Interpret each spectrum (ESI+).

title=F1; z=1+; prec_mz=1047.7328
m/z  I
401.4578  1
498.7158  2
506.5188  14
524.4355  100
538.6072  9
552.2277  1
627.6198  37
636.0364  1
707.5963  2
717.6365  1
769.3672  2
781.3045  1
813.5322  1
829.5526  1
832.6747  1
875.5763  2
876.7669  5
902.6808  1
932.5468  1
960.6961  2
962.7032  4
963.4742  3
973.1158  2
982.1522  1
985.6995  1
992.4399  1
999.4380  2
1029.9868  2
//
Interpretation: Composition C52H109N2O14P2+; not identified further. A better scan would help confirm this. Some main peaks are unassigned, so the spectrum may be mixed. tR 24.0 min.

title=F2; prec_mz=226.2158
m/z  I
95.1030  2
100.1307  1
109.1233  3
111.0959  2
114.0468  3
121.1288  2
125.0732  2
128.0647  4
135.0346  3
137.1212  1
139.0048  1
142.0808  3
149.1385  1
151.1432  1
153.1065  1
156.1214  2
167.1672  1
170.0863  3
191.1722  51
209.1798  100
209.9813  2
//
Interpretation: Composition C14H28NO+; not identified further. A better scan would help confirm this. Some main peaks are unassigned, so the spectrum may be mixed. tR 24.4 min.

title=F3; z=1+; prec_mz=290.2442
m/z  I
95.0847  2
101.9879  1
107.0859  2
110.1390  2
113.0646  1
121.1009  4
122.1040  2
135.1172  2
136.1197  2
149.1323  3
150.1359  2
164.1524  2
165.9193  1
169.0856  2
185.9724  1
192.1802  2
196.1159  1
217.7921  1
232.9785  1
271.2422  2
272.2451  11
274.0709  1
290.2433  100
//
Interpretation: No confident match or formula. tR 23.8 min.

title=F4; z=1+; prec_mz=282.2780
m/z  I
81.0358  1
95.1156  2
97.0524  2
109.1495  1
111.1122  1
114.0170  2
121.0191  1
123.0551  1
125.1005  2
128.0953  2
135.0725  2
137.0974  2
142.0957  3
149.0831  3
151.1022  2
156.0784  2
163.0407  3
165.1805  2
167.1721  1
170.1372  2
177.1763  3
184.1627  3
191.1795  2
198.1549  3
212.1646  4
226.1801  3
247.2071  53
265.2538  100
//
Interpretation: Ion formula probably C18H36NO+. tR 23.7 min.

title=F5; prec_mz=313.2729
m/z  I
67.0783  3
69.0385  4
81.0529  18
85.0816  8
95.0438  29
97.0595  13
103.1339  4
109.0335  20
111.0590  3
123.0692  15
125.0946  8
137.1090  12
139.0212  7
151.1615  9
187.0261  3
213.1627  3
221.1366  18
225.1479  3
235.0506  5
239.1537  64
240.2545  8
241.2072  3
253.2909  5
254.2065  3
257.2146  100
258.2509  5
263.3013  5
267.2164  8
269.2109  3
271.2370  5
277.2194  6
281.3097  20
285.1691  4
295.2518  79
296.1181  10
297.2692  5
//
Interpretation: Composition C19H37O3+; not identified further. A better scan would help confirm this. tR 24.1 min.

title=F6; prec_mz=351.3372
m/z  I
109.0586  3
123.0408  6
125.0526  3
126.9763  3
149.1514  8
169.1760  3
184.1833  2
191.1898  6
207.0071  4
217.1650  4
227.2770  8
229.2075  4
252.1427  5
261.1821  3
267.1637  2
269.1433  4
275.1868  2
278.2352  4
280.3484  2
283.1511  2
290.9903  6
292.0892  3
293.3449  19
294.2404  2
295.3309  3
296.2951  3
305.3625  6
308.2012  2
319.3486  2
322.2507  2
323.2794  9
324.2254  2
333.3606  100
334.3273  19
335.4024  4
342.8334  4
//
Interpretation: Ion formula probably C22H43N2O+. A better scan would help confirm this. tR 24.1 min.

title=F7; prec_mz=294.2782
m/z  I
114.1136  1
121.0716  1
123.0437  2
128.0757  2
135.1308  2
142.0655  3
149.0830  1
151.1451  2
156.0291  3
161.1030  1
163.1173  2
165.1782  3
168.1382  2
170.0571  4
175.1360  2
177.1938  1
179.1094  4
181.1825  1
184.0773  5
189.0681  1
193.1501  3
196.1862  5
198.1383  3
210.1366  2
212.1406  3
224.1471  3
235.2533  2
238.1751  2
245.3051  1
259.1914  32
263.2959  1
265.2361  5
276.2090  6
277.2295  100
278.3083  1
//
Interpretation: Composition C19H36NO+; not identified further. A better scan would help confirm this. tR 23.9 min.

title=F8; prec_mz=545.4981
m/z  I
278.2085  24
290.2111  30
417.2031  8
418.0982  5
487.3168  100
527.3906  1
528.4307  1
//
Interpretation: Ion formula probably C33H66N2NaO2+. This ion alone may not settle the call. Some main peaks are unassigned, so the spectrum may be mixed. tR 23.9 min.

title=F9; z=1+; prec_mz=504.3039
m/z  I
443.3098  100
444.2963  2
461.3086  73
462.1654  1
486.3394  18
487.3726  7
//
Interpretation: Ion formula probably C23H48NNaO7P+. A better scan would help confirm this. tR 24.2 min.

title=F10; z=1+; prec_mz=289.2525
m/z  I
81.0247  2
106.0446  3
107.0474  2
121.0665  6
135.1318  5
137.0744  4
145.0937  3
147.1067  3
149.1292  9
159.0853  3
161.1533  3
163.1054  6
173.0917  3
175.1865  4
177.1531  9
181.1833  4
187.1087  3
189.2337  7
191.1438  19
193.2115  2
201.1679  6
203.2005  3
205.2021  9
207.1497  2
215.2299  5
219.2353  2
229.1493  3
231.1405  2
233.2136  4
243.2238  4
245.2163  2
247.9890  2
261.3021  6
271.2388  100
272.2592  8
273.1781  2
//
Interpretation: Ion formula probably C20H33O+. A better scan would help confirm this. tR 24.1 min.

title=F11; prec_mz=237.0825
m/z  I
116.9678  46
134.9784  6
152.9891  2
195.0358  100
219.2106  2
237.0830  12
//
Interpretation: Reads as calcium adduct ion (CaC8H21O3S+). (p = 0.93). tR 23.7 min.

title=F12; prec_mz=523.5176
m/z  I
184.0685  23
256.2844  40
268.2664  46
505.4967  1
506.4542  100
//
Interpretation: Composition C33H67N2O2+; not identified further. A better scan would help confirm this. Some main peaks are unassigned, so the spectrum may be mixed. tR 23.8 min.

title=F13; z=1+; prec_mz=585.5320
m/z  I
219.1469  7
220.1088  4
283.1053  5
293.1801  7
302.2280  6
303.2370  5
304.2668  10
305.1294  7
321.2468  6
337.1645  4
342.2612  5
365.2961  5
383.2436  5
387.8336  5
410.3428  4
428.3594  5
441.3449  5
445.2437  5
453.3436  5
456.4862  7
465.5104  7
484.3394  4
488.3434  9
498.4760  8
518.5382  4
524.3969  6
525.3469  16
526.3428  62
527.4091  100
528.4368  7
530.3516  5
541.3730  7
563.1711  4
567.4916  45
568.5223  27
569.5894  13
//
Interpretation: Ion formula probably C36H70N2NaO2+. This ion alone may not settle the call. Some main peaks are unassigned, so the spectrum may be mixed. tR 24.3 min.

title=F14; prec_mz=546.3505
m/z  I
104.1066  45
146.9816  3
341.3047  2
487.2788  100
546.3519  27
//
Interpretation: Likely the lipid LPC 18:0 (C26H54NO7P, [M+Na]+). (p = 0.70). tR 23.8 min.
Annotated peaks: 104.1066 C5H14NO+; 487.2788 C23H45NaO7P+ loss of C3H9N; 546.3519 precursor

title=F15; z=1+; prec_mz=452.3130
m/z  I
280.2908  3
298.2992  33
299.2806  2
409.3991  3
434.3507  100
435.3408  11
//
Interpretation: Composition C22H47NO6P+; not identified further. A better scan would help confirm this. Some main peaks are unassigned, so the spectrum may be mixed. tR 24.2 min.

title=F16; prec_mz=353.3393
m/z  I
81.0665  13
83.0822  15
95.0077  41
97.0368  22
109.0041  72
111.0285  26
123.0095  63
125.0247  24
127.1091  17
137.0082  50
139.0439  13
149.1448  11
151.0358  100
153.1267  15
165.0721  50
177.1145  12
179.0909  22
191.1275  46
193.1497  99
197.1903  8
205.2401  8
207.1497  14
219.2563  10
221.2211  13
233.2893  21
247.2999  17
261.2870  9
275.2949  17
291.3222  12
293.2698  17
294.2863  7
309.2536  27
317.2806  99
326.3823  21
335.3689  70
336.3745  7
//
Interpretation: Composition C23H45O2+; not identified further. A better scan would help confirm this. Some main peaks are unassigned, so the spectrum may be mixed. tR 23.7 min.

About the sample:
Organism or sample type: Homo sapiens
Instrument: LTQ Orbitrap Velos
Study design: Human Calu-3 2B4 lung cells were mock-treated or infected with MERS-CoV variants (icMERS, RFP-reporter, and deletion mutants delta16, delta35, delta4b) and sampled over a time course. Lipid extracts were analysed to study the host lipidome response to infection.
Treatment: MERS-CoV delta16 mutant infection
Method: lipidomics, positive mode
Time: 3 hours
Material: Calu-3 2B4 cells
Title: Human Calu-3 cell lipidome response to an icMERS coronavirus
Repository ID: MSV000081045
